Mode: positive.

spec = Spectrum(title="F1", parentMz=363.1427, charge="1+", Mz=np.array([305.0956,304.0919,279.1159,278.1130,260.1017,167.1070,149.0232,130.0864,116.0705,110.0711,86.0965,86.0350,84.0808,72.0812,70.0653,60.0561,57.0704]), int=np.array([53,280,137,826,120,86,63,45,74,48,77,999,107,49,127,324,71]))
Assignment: Small ions: 116.0705 C5H10NO2+, 86.0965 C5H12N+, 84.0808 C5H10N+, 70.0653 C4H8N+, 57.0704 C4H9+. Eluted at 40 s.

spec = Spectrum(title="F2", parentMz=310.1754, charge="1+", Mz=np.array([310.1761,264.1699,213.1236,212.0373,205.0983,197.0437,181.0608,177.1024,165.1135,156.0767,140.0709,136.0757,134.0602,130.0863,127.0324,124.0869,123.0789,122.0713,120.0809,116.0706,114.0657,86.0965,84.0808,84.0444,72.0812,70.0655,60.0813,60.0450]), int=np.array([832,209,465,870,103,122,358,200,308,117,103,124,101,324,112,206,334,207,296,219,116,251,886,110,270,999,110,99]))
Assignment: Tentatively Pro-Pro-Pro, O=C(O)C1CCCN1C(=O)C1CCCN1C(=O)C1CCCN1 or a related isomer (C15H23N3O4, [M+H]+). Eluted at 41 s.
Possible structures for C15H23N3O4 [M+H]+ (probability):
- 0.55 Pro-Pro-Pro, O=C(O)C1CCCN1C(=O)C1CCCN1C(=O)C1CCCN1
- 0.45 other
Peak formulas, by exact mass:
- 60.0450 = C2H6NO+
- 60.0813 = C3H10N+
- 70.0655 = C4H8N+
- 72.0812 = C4H10N+
- 84.0444 = C4H6NO+
- 84.0808 = C5H10N+
- 86.0965 = C5H12N+
- 114.0657 = C4H8N3O+
- 116.0706 = C5H10NO2+
- 120.0809 = C8H10N+
- 122.0713 = C6H8N3+
- 123.0789 = C6H9N3+•
- 124.0869 = C6H10N3+
- 130.0863 = C6H12NO2+
- 134.0602 = C8H8NO+
- 136.0757 = C8H10NO+
- 140.0709 = C7H10NO2+
- 156.0767 = C6H10N3O2+
- 177.1024 = C10H13N2O+
- 181.0608 = C8H9N2O3+
- 197.0437 = C7H7N3O4+•
- 205.0983 = C11H13N2O2+
- 213.1236 = C10H17N2O3+ loss of C5H7NO
- 264.1699 = C14H22N3O2+ loss of CH2O2
- 310.1761 = precursor

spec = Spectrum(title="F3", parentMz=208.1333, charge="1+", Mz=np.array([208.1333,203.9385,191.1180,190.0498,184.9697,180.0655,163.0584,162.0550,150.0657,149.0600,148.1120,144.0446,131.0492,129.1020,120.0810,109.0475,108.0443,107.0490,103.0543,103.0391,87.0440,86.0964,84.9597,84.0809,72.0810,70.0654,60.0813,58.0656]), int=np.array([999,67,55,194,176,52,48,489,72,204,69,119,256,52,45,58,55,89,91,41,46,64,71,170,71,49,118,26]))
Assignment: The ion is C12H18NO2+. This scan alone may not settle the call. Eluted at 40 s.

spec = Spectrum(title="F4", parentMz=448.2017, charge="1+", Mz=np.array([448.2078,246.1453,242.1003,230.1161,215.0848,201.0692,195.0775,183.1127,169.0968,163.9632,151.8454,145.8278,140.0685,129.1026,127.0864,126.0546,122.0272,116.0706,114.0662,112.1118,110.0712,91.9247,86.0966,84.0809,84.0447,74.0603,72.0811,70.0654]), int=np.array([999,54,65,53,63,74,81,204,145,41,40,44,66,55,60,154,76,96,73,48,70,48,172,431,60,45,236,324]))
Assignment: Small ions: 129.1026 C6H13N2O+, 116.0706 C5H10NO2+, 112.1118 C7H14N+, 86.0966 C5H12N+, 84.0809 C5H10N+, 84.0447 C4H6NO+, 74.0603 C3H8NO+, 72.0811 C4H10N+, 70.0654 C4H8N+. Commonly read as 86.0966 (leucine or isoleucine immonium), 84.0809 (lysine or pipecolate immonium), 70.0654 (proline immonium), though other structures fit. Eluted at 39 s.

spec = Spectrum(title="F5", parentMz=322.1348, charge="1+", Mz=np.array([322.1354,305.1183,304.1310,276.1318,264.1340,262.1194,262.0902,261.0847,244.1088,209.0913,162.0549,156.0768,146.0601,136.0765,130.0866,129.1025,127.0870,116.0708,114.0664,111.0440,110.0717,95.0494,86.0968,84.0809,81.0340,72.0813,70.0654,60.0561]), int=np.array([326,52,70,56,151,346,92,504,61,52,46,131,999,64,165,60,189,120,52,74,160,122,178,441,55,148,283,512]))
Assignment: Small ions: 127.0870 C6H11N2O+, 116.0708 C5H10NO2+, 86.0968 C5H12N+, 84.0809 C5H10N+, 81.0340 C5H5O+, 72.0813 C4H10N+, 70.0654 C4H8N+. Commonly read as 86.0968 (leucine or isoleucine immonium), 84.0809 (lysine or pipecolate immonium), 70.0654 (proline immonium), though other structures fit. Eluted at 41 s.

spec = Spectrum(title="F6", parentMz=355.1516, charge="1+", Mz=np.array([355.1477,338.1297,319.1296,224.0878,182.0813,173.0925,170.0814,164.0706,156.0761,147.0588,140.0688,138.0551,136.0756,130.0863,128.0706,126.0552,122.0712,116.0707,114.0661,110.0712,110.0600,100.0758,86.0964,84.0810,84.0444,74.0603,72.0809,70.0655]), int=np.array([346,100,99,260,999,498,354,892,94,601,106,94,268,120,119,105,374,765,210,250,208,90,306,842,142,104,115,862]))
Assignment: Best ion formula, uncertain: C16H23N2O7+. This scan alone may not settle the call. Eluted at 40 s.
Peak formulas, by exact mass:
- 70.0655 = C4H8N+
- 72.0809 = C4H10N+
- 74.0603 = C3H8NO+
- 84.0444 = C4H6NO+
- 84.0810 = C5H10N+
- 86.0964 = C5H12N+
- 100.0758 = C5H10NO+
- 110.0600 = C6H8NO+
- 116.0707 = C5H10NO2+
- 126.0552 = C6H8NO2+
- 128.0706 = C6H10NO2+
- 130.0863 = C6H12NO2+
- 136.0756 = C8H10NO+
- 138.0551 = C7H8NO2+
- 164.0706 = C9H10NO2+
- 170.0814 = C8H12NO3+
- 173.0925 = C7H13N2O3+
- 182.0813 = C9H12NO3+
- 319.1296 = C16H19N2O5+ loss of 2 H2O
- 355.1477 = precursor

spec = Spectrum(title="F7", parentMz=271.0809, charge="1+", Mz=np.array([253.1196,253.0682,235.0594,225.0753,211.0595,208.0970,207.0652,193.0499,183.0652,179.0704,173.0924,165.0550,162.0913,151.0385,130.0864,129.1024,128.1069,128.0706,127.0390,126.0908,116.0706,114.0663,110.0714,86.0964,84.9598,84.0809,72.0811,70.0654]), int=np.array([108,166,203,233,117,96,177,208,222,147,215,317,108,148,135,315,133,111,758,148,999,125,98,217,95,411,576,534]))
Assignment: Losses from the precursor: 2 H2O to 235.0594, CH2O2 to 225.0753, C2H4O2 to 211.0595, CH2O2 + H2O to 207.0652. Small ions: 116.0706 C5H10NO2+, 84.0809 C5H10N+, 70.0654 C4H8N+. Commonly read as 84.0809 (lysine or pipecolate immonium), 70.0654 (proline immonium), though other structures fit. Eluted at 39 s.

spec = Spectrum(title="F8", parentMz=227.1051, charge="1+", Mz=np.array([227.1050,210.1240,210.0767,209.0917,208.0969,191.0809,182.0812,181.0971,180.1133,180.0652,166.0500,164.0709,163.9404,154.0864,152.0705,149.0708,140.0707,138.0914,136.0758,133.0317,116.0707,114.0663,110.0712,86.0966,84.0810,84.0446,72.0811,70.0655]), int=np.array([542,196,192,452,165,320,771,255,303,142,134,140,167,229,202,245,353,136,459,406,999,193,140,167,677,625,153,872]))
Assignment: Best ion formula, uncertain: C7H19N2O4S+. Another ion of the same compound would help confirm this. Eluted at 41 s.

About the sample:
Species: Mus musculus
Acquired on: Q Exactive
Study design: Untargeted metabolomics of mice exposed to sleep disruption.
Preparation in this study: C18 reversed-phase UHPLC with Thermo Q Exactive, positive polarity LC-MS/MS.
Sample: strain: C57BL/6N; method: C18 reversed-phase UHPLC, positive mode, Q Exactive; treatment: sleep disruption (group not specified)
Project: ONR MouseStudy
Repository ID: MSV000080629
